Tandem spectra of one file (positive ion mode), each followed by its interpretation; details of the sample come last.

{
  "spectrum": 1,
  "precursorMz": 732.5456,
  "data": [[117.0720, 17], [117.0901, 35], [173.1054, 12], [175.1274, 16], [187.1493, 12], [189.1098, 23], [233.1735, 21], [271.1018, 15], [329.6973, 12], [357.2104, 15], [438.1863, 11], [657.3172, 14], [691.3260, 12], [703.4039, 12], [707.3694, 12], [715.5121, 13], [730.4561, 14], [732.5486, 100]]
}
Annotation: Tentative composition C36H78NO13+. Elutes at 5.5 min.

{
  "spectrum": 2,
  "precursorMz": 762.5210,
  "data": [[89.0600, 9, "C4H9O2+ (*CCOCCO)"], [133.0855, 10, "C6H13O3+ (*CCOCCOCCO)"], [199.1683, 100, "C12H23O2+ (*CCOC(=O)CCCCCCCCC)"], [200.1717, 18], [745.5004, 4], [762.5240, 44, "C36H76NO15+ precursor"]]
}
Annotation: Likely CCCCCCCCCC(=O)OCCOCCOCCOCCOCCOCCOCCOCCOCCOCCOCCOCCOCCO (C36H72O15, [M+NH4]+). Likely class: Fatty Acyls. Elutes at 5.6 min.
Possible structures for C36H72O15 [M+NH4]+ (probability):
  0.73 CCCCCCCCCC(=O)OCCOCCOCCOCCOCCOCCOCCOCCOCCOCCOCCOCCOCCO
  0.27 other

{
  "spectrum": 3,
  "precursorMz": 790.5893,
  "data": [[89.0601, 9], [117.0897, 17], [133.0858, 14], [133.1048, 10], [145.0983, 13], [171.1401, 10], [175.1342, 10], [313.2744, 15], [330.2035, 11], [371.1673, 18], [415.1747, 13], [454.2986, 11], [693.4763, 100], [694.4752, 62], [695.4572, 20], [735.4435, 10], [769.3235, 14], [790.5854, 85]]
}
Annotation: Tentative composition C39H84NO14+. A better scan would help confirm this. Elutes at 5.8 min.

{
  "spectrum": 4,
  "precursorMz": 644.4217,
  "data": [[81.0708, 7], [89.0588, 7, "C4H9O2+"], [103.0750, 6, "C5H11O2+"], [119.0888, 7], [125.0815, 6], [133.0875, 14, "C9H11N+•"], [155.0075, 7], [199.0953, 7, "C10H15O4+"], [199.1677, 100, "C12H23O2+"], [418.9326, 8], [561.4017, 10], [562.4120, 12], [581.2856, 7], [616.0269, 8], [620.6891, 9], [636.3583, 8], [639.1555, 7], [644.4233, 68, "C30H62NO13+ precursor"]]
}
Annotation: Tentative composition C30H62NO13+. Elutes at 5.6 min.

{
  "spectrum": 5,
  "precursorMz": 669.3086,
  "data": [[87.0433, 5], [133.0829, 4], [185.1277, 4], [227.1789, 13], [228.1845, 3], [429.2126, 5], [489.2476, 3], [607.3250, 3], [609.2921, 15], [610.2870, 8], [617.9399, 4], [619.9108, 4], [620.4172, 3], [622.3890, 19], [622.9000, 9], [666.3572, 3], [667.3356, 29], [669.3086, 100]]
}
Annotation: Tentative composition C31H50NaO14+. A better scan would help confirm this. Elutes at 5.7 min.

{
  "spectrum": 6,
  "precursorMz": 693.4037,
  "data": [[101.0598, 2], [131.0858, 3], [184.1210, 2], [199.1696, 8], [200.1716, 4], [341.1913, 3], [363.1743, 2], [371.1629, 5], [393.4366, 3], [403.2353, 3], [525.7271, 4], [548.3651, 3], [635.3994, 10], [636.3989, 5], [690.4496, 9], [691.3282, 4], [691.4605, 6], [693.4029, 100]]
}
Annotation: Tentative composition C32H62NaO14+. Another ion of the same compound would help confirm this. Elutes at 5.6 min.

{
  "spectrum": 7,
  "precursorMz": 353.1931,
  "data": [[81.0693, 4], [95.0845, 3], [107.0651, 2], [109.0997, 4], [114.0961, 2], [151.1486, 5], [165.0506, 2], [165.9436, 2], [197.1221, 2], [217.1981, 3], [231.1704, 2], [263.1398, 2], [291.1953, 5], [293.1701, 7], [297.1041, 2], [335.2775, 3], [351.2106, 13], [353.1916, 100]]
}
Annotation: Tentative composition C17H30NaO6+. Elutes at 5.8 min.

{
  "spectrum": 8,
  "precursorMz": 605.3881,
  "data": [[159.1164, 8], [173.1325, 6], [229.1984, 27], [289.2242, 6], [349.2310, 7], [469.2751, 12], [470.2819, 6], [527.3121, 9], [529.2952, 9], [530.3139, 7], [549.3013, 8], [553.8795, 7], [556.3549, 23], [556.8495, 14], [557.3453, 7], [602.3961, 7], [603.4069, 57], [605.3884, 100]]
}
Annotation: Ion formula C29H58NaO11+; adduct and structure open. Another ion of the same compound would help confirm this. Elutes at 5.9 min.

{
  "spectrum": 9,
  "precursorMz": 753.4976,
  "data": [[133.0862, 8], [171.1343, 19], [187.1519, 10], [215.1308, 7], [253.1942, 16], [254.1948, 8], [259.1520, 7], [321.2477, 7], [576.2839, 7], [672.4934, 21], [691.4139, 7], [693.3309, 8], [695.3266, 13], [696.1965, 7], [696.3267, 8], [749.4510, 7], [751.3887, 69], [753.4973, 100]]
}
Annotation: Tentative composition C36H74NaO14+. Another ion of the same compound would help confirm this. Elutes at 5.8 min.

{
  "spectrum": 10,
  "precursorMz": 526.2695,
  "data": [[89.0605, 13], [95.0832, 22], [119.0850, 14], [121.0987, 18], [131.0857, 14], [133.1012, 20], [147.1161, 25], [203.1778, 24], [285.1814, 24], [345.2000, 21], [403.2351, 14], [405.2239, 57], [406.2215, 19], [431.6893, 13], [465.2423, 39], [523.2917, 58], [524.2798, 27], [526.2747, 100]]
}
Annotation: Small ions: 147.1161 C11H15+, 133.1012 C10H13+, 131.0857 C10H11+, 119.0850 C9H11+, 89.0605 C4H9O2+. Elutes at 5.8 min.

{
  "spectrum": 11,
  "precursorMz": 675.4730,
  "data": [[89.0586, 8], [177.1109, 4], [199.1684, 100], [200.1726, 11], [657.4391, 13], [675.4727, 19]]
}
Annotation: [M+NH4]+ of C32H64O13; best candidate, uncertain: CCCCCCCCCC(=O)OCCOCCOCCOCCOCCOCCOCCOCCOCCOCCOCCO. Likely class: Fatty Acyls. What was isolated is the M+1 isotope of that ion. Elutes at 5.6 min.

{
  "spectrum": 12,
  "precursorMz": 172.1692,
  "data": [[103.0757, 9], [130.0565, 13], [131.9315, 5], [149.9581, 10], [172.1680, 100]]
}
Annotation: Ion formula C10H22NO+; adduct and structure open. Elutes at 5.8 min.

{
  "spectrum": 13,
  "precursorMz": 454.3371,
  "data": [[199.1685, 100, "C12H23O2+ (*CCOC(=O)CCCCCCCCC)"], [200.1717, 14], [437.3129, 13], [454.3380, 6, "C22H48NO8+ precursor"]]
}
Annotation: Likely CCCCCCCCCC(=O)OCCOCCOCCOCCOCCOCCO (C22H44O8, [M+NH4]+). Elutes at 5.6 min.
Possible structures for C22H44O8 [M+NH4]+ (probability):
  0.77 CCCCCCCCCC(=O)OCCOCCOCCOCCOCCOCCO
  0.23 other

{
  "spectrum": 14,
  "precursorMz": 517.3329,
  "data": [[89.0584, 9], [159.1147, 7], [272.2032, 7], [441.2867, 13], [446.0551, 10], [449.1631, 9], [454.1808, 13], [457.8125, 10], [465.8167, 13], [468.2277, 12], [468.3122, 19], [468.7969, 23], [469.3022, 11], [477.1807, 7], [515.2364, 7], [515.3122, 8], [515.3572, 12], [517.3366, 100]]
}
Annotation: Unassigned. Elutes at 5.9 min.

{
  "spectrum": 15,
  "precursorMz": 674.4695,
  "data": [[89.0594, 6, "C4H9O2+ (*CCOCCO)"], [133.0852, 8, "C6H13O3+ (*CCOCCOCCO)"], [199.1688, 100, "C12H23O2+ (*CCOC(=O)CCCCCCCCC)"], [200.1720, 12], [657.4434, 10, "C32H65O13+ (NH3 lost)"], [658.4470, 4], [674.4695, 52, "C32H68NO13+ precursor"]]
}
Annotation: Likely CCCCCCCCCC(=O)OCCOCCOCCOCCOCCOCCOCCOCCOCCOCCOCCO (C32H64O13, [M+NH4]+). Likely class: Fatty Acyls. Elutes at 5.6 min.
Possible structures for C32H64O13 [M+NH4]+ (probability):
  0.76 CCCCCCCCCC(=O)OCCOCCOCCOCCOCCOCCOCCOCCOCCOCCOCCO
  0.24 other

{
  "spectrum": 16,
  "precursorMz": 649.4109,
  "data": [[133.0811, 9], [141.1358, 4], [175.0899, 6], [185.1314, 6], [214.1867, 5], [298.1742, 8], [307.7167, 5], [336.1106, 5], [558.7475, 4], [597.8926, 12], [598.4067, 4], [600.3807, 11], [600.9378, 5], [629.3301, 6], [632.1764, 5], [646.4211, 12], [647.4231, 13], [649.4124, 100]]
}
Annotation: Tentative composition C31H62NaO12+. Another ion of the same compound would help confirm this. Elutes at 5.9 min.

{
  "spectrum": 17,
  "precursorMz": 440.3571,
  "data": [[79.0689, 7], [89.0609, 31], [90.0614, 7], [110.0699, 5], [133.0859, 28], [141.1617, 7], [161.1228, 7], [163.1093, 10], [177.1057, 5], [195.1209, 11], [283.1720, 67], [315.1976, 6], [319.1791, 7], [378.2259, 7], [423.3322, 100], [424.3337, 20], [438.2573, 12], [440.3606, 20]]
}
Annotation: Ion formula C22H50NO7+; adduct and structure open. A better scan would help confirm this. Elutes at 5.9 min.

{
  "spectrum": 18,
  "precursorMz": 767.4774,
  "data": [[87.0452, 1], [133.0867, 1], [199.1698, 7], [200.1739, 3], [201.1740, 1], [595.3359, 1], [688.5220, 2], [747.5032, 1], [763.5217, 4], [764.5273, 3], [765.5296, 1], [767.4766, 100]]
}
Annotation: Tentative composition C36H72NaO15+. A better scan would help confirm this. Elutes at 5.6 min.

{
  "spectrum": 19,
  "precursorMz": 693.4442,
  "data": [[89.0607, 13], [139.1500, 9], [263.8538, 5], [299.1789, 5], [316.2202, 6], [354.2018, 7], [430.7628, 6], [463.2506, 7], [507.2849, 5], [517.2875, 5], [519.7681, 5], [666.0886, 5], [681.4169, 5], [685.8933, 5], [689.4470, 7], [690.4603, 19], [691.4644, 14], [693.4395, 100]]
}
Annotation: No annotation. Elutes at 5.9 min.

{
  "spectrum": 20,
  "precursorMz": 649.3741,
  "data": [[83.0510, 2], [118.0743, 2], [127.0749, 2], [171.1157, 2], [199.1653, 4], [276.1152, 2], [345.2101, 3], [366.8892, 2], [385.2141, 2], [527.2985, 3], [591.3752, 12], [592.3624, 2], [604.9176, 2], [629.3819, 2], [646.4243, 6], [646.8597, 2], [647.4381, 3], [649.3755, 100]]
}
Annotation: Tentative composition C30H58NaO13+. A better scan would help confirm this. Elutes at 5.6 min.

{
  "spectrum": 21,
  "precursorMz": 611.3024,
  "data": [[173.1302, 6], [177.1121, 6, "C8H17O4+"], [371.2233, 6], [429.2652, 3, "C26H37O5+ (C3H11NaO7 lost)"], [431.2410, 10, "C23H36NaO6+ (C6H12O6 lost)"], [489.2278, 3, "C21H38NaO11+ (C8H10O lost)"], [489.2834, 4], [491.2299, 4], [491.2625, 10], [549.3033, 7, "C28H46NaO9+ (CH2O3 lost)"], [551.2298, 3], [551.2821, 31, "C27H44NaO10+ (C2H4O2 lost)"], [552.2889, 10], [590.6781, 3], [608.3244, 5], [609.2722, 4], [609.3242, 26], [611.3051, 100, "C29H48NaO12+ precursor"]]
}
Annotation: Tentative composition C29H48NaO12+. Elutes at 5.9 min.

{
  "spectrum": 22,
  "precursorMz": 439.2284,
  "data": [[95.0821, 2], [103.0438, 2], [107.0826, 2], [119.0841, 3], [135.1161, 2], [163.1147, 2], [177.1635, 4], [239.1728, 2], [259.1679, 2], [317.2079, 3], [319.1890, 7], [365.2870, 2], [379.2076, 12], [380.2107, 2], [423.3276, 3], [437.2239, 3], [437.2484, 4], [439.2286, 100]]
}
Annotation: Ion formula C21H36NaO8+; adduct and structure open. A better scan would help confirm this. Elutes at 5.7 min.

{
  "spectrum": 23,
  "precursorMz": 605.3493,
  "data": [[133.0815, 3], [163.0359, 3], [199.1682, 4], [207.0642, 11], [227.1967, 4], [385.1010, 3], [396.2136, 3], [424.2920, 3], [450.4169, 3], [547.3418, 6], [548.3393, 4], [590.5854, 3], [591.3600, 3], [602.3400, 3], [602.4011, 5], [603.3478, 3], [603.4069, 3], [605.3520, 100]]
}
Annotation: Ion formula C28H54NaO12+; adduct and structure open. A better scan would help confirm this. Elutes at 5.6 min.

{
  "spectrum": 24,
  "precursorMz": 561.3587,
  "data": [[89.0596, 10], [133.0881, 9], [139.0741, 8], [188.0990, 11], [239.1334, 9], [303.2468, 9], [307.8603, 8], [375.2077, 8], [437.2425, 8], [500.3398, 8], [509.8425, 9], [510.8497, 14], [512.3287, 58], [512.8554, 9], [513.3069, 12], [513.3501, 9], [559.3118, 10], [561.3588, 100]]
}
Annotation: Tentative composition C27H54NaO10+. Another ion of the same compound would help confirm this. Elutes at 5.9 min.

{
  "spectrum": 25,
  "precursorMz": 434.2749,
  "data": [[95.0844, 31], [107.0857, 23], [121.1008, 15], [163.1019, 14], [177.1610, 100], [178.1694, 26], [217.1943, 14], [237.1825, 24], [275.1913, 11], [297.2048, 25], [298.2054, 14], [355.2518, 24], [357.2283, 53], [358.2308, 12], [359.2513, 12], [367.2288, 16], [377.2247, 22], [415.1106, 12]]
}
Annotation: Tentative composition C21H40NO8+. Some main peaks are unassigned, so the spectrum may be mixed. Elutes at 5.7 min.

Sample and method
Species: Homo sapiens
Instrument: maXis
Preparation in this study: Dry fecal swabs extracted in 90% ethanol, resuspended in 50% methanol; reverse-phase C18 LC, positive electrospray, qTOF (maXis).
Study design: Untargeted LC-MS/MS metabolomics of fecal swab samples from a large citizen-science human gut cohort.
Material: feces
Extract: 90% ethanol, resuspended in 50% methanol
Clinical group: unhealthy (not otherwise specified)
Study: AmericanGut3K dataset
Keywords: Fecal
